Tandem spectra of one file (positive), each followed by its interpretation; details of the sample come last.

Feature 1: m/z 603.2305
(215.0313, 5) (C10H8NaO4+)|(245.1258, 28) (C12H18N2NaO2+)|(283.0817, 5) (C13H15O7+)|(298.1046, 86) (C15H17NNaO4+)|(313.0914, 13) (C14H17O8+)|(328.1146, 100) (C16H19NNaO5+)|(603.2273, 6) (C31H36N2NaO9+ (precursor))
Annotation?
C31H36N2NaO9+; most likely C31H36N2O9 as [M+Na]+. No structure assigned. tR 549 s.
Structure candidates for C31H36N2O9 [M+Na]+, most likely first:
- COc1cc2c(cc1C1C(C(=O)N3CCCC3)C(c3cc4c(c(OC)c3OC)OCO4)C1C(=O)N1CCCC1)OCO2 (17%)
- COc1cc2c(cc1C1C(C(=O)N3CCCC3)C(c3cc4c(cc3OC)OCO4)C1C(=O)N1CCC(OC)C1)OCO2 (5%)
- not listed (78%)

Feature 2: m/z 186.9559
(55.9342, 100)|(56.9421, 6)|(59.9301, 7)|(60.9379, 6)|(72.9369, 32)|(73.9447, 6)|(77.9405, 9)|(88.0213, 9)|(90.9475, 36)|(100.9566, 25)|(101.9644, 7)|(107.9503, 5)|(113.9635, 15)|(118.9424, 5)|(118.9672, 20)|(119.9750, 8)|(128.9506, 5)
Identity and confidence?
Likely inorganic or metal-containing ion. tR 550 s.

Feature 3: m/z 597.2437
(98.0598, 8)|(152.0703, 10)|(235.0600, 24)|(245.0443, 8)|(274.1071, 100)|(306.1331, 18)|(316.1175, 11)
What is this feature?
By mass alone: 152.0703 C8H10NO2+, 98.0598 C5H8NO+. Candidate ion formulas, none certain: C31H37N2O10+ (score 0.27, explains 98%). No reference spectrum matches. tR 550 s.

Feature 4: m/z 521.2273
(72.0806, 33) (C4H10N+)|(98.0598, 34) (C5H8NO+)|(152.0704, 62) (C8H10NO2+)|(234.1124, 17) (C13H16NO3+)|(321.0753, 15) (C19H13O5+)|(335.0912, 5) (C20H15O5+ (C9H18N2O2 lost))|(349.0691, 12) (C20H13O6+ (C9H20N2O lost))|(351.0855, 42) (C20H15O6+ (C9H18N2O lost))|(364.0563, 5)|(379.0807, 100) (C21H15O7+ (C8H18N2 lost))
Identity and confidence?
Tentative composition C29H33N2O7+. This ion alone may not settle the call. tR 551 s.

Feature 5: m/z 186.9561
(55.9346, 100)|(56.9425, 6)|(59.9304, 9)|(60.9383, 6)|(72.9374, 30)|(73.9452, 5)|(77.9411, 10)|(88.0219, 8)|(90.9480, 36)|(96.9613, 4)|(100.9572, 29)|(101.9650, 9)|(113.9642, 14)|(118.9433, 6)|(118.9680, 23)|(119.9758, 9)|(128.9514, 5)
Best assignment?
Likely inorganic or metal-containing ion. tR 553 s.

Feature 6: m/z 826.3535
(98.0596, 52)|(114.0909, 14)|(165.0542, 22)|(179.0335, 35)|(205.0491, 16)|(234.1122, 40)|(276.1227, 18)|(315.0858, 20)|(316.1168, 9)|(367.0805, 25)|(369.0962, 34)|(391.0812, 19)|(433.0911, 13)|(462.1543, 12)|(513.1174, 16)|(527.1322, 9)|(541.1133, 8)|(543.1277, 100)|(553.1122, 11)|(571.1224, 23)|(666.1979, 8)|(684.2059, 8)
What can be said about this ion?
By mass alone: 114.0909 C6H12NO+, 98.0596 C5H8NO+. No confident formula. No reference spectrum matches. tR 553 s.

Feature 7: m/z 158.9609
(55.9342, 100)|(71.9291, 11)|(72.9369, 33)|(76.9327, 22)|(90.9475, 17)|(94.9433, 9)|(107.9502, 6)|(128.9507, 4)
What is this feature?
Likely inorganic or metal-containing ion. tR 553 s.

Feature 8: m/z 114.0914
(55.0177, 16) (C3H3O+ (C3H9N lost))|(55.0541, 38) (C4H7+ (C2H5NO lost))|(56.0494, 10) (C3H6N+ (C3H6O lost))|(58.0649, 28) (C3H8N+ (C3H4O lost))|(63.9272, 4)|(67.0541, 12) (C5H7+ (CH5NO lost))|(68.0492, 16) (C4H6N+ (C2H6O lost))|(69.0334, 5) (C4H5O+ (C2H7N lost))|(69.0696, 55) (C5H9+ (CH3NO lost))|(70.0650, 7) (C4H8N+ (C2H4O lost))|(71.0489, 4) (C4H7O+ (C2H5N lost))|(72.0805, 8) (C4H10N+ (C2H2O lost))|(72.9369, 72)|(77.0383, 4)|(79.0540, 80) (C6H7+ (H2O + NH3 lost))|(86.0598, 10) (C4H8NO+ (C2H4 lost))|(86.0961, 7) (C5H12N+ (CO lost))|(90.9474, 35)|(95.0488, 6)|(96.0806, 33) (C6H10N+ (H2O lost))|(97.0644, 10) (C6H9O+ (NH3 lost))|(114.0911, 100) (C6H12NO+ (precursor))
Annotation?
C6H12NO+; most likely C6H11NO as [M+H]+. No structure assigned. tR 554 s.
Structure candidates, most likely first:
- Caprolactam, OC1=NCCCCC1 as [M+H]+ (12%)
- Aminocaproic acid, NCCCCCC(=O)O as [M+H-H2O]+ (4%)
- Leucine, CC(C)CC(N)C(=O)O as [M+H-H2O]+ (4%)
- 3-iminohexan-2-one, CCCC(=N)C(C)=O as [M+H]+ (3%)
- not listed (77%)

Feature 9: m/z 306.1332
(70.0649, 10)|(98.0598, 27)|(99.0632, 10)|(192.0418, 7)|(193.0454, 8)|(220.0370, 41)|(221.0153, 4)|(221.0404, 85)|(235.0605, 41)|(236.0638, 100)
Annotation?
Ion formula C16H20NO5+; adduct and structure open. Much of the strong signal is not assigned to this ion. tR 554 s.

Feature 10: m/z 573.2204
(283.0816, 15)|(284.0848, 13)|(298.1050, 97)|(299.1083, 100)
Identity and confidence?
Ion formula C30H34N2NaO8+; adduct and structure open. This ion alone may not settle the call. tR 555 s.

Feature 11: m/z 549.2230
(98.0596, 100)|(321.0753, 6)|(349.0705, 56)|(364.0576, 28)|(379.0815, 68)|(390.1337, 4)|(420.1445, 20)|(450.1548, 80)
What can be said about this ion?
By mass alone: 98.0596 C5H8NO+. Candidate ion formulas, none certain: C30H33N2O8+ (score 0.36, explains 98%). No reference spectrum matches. tR 555 s.

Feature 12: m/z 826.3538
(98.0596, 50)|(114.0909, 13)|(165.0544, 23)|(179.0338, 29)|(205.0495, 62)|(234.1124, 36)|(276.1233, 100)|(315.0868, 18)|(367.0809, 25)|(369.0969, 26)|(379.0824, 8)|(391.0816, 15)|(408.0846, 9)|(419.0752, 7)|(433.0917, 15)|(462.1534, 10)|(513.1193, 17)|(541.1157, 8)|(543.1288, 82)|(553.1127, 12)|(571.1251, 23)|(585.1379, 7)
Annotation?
By mass alone: 114.0909 C6H12NO+, 98.0596 C5H8NO+. No confident formula. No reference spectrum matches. tR 555 s.

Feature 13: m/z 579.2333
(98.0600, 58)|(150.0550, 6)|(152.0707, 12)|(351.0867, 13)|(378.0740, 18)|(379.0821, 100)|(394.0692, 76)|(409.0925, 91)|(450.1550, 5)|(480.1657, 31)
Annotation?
By mass alone: 152.0707 C8H10NO2+, 98.0600 C5H8NO+. No confident formula. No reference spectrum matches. tR 556 s.

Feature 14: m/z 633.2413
(215.0314, 5) (C10H8NaO4+)|(245.1259, 15) (C12H18N2NaO2+)|(313.0921, 11) (C14H17O8+)|(328.1151, 100) (C16H19NNaO5+)
Identity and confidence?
[2M+Na]+ of C16H19NO5; a weak lead is COc1c(C=CC(=O)N2CCCC2)cc2c(c1OC)OCO2 or something close to it. This ion alone may not settle the call. tR 557 s.

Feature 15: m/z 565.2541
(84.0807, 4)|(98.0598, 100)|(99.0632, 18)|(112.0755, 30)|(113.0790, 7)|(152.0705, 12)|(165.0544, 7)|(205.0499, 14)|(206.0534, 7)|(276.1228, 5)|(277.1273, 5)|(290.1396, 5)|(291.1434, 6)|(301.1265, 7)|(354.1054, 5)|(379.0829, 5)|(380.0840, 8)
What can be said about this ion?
By mass alone: 152.0705 C8H10NO2+, 112.0755 C6H10NO+, 98.0598 C5H8NO+. No confident formula. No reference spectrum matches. tR 558 s.

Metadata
Organism or sample type: Piper
Mass spectrometer: Orbitrap ID-X
Preparation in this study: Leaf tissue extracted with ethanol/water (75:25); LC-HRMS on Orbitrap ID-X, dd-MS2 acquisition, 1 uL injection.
Run details: method: LC-HRMS Orbitrap ID-X, dd-MS2, 1 uL injection; material: leaf; extract: ethanol/water 75:25
Title: Piper Plants LC-HRMS Screening
Keywords: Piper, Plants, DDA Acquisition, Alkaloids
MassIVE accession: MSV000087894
